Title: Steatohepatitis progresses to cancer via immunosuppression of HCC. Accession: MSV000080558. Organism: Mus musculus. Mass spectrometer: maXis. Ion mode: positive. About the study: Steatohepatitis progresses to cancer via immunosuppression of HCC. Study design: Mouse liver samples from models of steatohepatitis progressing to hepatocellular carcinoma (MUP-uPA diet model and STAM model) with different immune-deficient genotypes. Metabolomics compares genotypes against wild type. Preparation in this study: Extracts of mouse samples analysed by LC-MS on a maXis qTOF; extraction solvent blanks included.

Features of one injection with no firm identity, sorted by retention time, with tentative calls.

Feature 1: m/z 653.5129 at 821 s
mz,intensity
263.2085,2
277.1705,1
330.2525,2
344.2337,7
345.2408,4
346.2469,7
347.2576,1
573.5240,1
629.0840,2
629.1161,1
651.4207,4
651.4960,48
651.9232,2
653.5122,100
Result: Candidate ion formulas, none certain: C37H69N2O7+ (63% of fragment height).

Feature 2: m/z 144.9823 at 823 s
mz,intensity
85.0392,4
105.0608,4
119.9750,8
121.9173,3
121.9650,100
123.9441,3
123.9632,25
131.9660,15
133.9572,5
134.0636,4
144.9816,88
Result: Reads as inorganic or metal-containing ion. Confidence 0.80.

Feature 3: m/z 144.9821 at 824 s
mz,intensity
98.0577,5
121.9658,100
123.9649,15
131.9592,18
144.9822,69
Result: Reads as inorganic or metal-containing ion. Confidence 0.80.

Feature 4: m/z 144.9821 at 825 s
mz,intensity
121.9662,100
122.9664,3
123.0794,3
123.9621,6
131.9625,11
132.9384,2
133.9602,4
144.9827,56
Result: Reads as inorganic or metal-containing ion. Confidence 0.80.

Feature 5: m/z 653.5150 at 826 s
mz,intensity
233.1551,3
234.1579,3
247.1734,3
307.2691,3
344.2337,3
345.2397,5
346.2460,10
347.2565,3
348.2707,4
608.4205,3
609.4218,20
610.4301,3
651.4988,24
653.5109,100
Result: Best ion formula, uncertain: C40H70NaO5+. Another ion of the same compound would help confirm this.

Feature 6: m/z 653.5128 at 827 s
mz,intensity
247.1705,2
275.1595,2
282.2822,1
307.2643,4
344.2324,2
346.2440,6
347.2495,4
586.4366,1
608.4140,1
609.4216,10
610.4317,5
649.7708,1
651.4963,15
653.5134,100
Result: Best ion formula, uncertain: C40H70NaO5+. Another ion of the same compound would help confirm this.

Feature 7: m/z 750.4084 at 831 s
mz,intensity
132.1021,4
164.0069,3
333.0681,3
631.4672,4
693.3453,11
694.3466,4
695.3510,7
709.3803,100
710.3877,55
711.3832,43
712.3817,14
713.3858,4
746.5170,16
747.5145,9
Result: Candidate ion formulas, none certain: C39H60NO13+ (63% of fragment height).

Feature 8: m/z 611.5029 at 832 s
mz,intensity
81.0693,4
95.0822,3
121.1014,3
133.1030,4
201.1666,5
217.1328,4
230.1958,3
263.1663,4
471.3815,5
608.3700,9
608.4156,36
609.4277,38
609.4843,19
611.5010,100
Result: Fragments with one fitting formula: 121.1014 C9H13+, 81.0693 C6H9+.

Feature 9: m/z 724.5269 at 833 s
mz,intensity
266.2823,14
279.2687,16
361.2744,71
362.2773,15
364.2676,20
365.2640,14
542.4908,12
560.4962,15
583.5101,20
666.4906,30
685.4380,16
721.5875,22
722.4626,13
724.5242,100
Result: Peaks explained: 583.5101 C39H67O3+, 361.2744 C23H37O3+, 279.2687 C19H35O+. Probably PE O-36:5, C41H74NO7P, as [M+H]+.

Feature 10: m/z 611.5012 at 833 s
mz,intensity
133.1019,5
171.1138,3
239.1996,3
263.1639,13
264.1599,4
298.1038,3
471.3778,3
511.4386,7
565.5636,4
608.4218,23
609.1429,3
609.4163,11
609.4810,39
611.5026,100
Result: Fragments with one fitting formula: 133.1019 C10H13+.

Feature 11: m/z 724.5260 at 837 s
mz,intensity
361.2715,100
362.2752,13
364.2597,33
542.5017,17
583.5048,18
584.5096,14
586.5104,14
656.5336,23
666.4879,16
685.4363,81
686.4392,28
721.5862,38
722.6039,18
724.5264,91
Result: Precursor loses C2H8NO4P to 583.5048. Tentatively the lipid PE O-36:5 (C41H74NO7P, [M+H]+). Confidence 0.57.

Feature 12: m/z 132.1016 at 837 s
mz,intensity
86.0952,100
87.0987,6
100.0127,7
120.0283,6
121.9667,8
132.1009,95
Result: Precursor loses CH2O2 to 86.0952. Composition C6H14NO2+; not identified further.

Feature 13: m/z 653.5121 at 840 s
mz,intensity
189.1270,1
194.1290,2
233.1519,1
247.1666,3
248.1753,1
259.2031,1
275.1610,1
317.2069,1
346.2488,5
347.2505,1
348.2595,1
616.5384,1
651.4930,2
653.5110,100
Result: Best ion formula, uncertain: C40H70NaO5+. Another ion of the same compound would help confirm this. Confidence 0.72.

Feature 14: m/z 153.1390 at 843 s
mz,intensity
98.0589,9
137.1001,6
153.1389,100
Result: Best ion formula, uncertain: C9H17N2+. This scan alone may not settle the call.

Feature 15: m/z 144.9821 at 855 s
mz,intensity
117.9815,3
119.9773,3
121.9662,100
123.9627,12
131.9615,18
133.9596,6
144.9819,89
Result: Reads as inorganic or metal-containing ion. Confidence 0.80.

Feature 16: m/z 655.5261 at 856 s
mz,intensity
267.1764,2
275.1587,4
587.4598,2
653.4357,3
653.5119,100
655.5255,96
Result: Best ion formula, uncertain: C40H72NaO5+. This scan alone may not settle the call.

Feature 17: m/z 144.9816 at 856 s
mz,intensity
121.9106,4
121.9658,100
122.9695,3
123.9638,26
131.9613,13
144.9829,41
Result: Reads as inorganic or metal-containing ion. Confidence 0.80.

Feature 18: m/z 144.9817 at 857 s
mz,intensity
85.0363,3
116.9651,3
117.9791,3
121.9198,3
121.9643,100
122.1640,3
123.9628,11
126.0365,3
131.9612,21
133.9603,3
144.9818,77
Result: Reads as inorganic or metal-containing ion. Confidence 0.80.

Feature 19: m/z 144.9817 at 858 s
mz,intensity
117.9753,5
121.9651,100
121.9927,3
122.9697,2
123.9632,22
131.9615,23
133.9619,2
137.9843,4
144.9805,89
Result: Reads as inorganic or metal-containing ion. Confidence 0.80.

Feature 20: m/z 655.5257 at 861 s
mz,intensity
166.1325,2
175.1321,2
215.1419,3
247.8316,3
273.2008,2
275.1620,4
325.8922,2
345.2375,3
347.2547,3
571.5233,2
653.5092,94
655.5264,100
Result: Best ion formula, uncertain: C40H72NaO5+.

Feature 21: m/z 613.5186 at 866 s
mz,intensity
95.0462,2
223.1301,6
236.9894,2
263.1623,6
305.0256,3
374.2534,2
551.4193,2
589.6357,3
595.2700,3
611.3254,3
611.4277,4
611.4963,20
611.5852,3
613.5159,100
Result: Best ion formula, uncertain: C40H69O4+. This scan alone may not settle the call.

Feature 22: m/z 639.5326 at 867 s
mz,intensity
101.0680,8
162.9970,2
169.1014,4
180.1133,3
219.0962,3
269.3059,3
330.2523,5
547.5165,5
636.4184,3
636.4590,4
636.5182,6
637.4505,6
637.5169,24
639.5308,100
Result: Best ion formula, uncertain: C40H72NaO4+. Another ion of the same compound would help confirm this.

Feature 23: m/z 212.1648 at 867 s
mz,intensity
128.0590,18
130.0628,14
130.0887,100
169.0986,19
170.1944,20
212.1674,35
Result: Best ion formula, uncertain: C12H22NO2+. Some main peaks are unassigned, so the spectrum may be mixed.

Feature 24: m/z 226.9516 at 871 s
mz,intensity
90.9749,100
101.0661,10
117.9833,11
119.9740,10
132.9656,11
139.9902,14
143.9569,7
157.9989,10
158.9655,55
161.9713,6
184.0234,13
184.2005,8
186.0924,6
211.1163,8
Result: Probably not a sample metabolite as such: salt cluster ion, C3H3O6Na4+. This scan alone may not settle the call. Confidence 0.95.

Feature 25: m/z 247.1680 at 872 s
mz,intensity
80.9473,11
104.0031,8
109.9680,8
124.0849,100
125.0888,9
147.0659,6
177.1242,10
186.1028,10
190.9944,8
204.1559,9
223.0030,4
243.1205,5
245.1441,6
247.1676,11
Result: Best ion formula, uncertain: C12H19N6+. This scan alone may not settle the call. Some main peaks are unassigned, so the spectrum may be mixed.

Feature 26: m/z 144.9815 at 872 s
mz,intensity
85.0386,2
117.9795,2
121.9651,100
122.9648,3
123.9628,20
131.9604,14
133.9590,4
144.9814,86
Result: Reads as inorganic or metal-containing ion. Confidence 0.80.

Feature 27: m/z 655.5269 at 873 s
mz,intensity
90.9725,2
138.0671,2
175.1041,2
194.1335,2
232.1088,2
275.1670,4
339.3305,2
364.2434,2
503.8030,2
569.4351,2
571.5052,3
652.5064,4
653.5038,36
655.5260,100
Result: Best ion formula, uncertain: C40H72NaO5+. This scan alone may not settle the call.

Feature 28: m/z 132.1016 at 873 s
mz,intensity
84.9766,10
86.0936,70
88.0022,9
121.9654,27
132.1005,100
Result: Best ion formula, uncertain: C6H14NO2+.

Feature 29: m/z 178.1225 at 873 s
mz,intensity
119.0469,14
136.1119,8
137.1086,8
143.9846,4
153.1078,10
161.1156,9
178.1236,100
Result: Precursor loses C2H2O to 136.1119. Composition C11H16NO+; not identified further. This scan alone may not settle the call.
